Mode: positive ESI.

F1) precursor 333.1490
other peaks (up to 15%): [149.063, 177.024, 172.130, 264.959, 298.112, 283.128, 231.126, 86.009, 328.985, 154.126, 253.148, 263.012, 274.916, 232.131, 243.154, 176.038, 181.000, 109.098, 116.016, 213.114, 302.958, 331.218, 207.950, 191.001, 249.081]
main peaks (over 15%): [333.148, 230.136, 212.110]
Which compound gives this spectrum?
Precursor loses H2O + NH3 to 298.112. Eluted at 2.6 min.

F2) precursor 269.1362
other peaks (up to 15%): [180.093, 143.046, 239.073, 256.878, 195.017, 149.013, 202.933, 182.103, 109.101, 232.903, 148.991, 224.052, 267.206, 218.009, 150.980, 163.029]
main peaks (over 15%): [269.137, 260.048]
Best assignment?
Ion formula C12H22NaO5+; adduct and structure open. This ion alone may not settle the call. Eluted at 2.9 min.

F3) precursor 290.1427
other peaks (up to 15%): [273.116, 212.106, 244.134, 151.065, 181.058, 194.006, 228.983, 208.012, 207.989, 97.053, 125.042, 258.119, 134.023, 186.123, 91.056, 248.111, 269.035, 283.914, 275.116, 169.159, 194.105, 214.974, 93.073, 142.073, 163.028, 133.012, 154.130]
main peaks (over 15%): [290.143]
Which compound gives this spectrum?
Precursor loses NH3 to 273.116. Fragments with one fitting formula: 169.159 C11H21O+. Eluted at 3.1 min.

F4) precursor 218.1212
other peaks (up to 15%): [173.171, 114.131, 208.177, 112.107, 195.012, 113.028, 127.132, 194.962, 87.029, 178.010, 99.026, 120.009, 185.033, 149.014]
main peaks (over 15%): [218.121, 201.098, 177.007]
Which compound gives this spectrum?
Best ion formula, uncertain: C10H20NO2S+. The call may need more than this one scan. Eluted at 3.1 min.

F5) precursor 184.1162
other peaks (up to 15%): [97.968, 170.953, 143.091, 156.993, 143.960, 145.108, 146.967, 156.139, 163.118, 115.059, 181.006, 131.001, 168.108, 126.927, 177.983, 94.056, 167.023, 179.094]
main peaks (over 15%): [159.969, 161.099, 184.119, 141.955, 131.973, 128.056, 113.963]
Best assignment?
Fragments with one fitting formula: 145.108 C5H13N4O+. Eluted at 3.1 min.

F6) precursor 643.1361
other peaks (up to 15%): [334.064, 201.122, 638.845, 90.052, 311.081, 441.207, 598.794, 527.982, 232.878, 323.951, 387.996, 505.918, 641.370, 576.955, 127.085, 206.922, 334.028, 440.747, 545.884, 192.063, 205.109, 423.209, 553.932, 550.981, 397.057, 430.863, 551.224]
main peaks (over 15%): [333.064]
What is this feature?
Likely Sulfadimethoxine, COc1cc(NS(=O)(=O)c2ccc(N)cc2)nc(OC)n1 (C12H14N4O4S, [2M+Na]+). Likely class: Benzene and substituted derivatives. This ion alone may not settle the call. Eluted at 3.2 min.
Peak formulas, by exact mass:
  127.085 C4H12N2NaO+

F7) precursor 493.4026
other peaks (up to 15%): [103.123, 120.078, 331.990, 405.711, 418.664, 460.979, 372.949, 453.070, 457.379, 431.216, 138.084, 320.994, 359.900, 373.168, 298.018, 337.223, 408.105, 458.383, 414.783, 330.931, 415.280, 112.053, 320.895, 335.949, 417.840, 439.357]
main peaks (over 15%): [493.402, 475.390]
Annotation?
Fragments with one fitting formula: 103.123 C5H15N2+. Tentative formulas, best first: C29H53N2O4+, score 0.28. Eluted at 3.7 min.

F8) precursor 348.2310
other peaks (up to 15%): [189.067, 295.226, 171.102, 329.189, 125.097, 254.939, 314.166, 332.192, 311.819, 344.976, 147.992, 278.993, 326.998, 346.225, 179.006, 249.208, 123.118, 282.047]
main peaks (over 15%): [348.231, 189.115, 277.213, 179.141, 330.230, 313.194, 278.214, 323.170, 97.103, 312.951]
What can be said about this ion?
Precursor loses H2O + NH3 to 313.194. Fragments with one fitting formula: 171.102 C9H15O3+. Eluted at 4.1 min.

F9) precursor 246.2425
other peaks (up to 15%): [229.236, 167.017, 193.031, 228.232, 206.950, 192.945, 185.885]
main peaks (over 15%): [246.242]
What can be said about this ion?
Best ion formula, uncertain: C14H32NO2+. A better scan would help confirm this. Eluted at 4.3 min.

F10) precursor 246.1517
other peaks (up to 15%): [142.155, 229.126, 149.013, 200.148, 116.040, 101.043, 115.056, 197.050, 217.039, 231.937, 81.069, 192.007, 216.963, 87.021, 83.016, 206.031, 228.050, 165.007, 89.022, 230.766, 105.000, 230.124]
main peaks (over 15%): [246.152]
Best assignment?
Best ion formula, uncertain: C12H24NO2S+. A better scan would help confirm this. Eluted at 4.4 min.

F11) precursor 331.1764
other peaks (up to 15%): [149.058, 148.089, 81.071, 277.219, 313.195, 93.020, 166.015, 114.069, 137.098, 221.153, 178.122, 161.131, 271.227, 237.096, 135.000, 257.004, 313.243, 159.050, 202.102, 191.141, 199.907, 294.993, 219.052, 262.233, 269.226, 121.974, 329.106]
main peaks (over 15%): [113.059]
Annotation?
Tentative formulas, best first: C16H27O7+, score 0.09. Eluted at 5.1 min.

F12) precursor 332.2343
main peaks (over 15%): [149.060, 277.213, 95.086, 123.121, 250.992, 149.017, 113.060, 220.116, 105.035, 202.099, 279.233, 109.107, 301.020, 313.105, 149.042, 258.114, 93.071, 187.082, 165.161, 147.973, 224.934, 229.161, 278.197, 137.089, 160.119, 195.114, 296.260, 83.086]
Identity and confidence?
Fragments with one fitting formula: 113.060 C6H9O2+, 95.086 C7H11+, 93.071 C7H9+, 83.086 C6H11+. Eluted at 5.1 min.

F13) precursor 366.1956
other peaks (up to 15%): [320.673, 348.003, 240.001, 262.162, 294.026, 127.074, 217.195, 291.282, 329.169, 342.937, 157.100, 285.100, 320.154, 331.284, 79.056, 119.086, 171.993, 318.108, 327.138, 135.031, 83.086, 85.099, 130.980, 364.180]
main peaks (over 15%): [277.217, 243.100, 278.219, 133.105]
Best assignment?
Precursor loses C2H6O to 320.154. Fragments with one fitting formula: 119.086 C9H11+, 83.086 C6H11+. Eluted at 5.3 min.

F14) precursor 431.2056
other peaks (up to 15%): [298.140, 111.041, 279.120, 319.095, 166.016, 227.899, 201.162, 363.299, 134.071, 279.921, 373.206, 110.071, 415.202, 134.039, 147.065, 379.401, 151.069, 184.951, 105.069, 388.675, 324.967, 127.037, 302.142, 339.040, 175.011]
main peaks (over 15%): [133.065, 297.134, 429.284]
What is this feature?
Ion C24H31O7+, likely [M+H]+ of C24H30O7; structure open. A better scan would help confirm this. Eluted at 5.7 min.
Peak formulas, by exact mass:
  133.065 C9H9O+
  297.134 C15H21O6+

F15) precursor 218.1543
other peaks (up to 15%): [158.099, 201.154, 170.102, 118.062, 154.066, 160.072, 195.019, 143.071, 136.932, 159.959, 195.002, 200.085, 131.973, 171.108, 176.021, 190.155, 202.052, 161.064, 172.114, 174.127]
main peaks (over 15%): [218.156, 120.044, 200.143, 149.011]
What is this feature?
Best ion formula, uncertain: C14H20NO+. Eluted at 5.8 min.

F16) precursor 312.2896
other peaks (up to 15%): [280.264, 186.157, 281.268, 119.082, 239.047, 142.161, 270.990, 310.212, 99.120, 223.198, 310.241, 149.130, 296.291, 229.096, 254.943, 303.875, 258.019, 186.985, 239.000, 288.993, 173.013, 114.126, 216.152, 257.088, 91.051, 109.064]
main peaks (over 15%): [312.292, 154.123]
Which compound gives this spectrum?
Best ion formula, uncertain: C19H38NO2+. Eluted at 5.9 min.

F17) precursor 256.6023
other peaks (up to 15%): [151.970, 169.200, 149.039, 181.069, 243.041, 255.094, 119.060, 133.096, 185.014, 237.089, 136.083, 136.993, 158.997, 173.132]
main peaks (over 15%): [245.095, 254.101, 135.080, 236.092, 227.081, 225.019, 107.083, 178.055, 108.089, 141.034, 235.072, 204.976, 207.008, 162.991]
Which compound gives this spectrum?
Unknown. Eluted at 6.1 min.

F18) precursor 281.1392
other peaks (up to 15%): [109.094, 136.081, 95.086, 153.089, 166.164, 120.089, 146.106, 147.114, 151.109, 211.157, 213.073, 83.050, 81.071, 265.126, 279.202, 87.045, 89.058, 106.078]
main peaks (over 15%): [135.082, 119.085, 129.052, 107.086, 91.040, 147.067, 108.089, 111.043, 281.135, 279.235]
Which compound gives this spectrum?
Precursor loses C6H10O4 to 135.082. Fragments with one fitting formula: 107.086 C8H11+, 95.086 C7H11+, 83.050 C5H7O+. Eluted at 6.1 min.

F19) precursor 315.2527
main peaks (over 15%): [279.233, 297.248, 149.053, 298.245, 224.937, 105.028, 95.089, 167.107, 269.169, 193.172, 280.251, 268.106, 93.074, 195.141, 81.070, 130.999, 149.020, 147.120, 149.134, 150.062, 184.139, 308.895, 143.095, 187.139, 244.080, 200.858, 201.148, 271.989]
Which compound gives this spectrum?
Best ion formula, uncertain: C18H35O4+. Some main peaks are unassigned, so the spectrum may be mixed. Eluted at 6.2 min.

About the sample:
Organism: Mus musculus
MS platform: Bruker impact HD (Q-TOF)
Run details: time: embryonic day 17.5; material: maternal small intestine
Study: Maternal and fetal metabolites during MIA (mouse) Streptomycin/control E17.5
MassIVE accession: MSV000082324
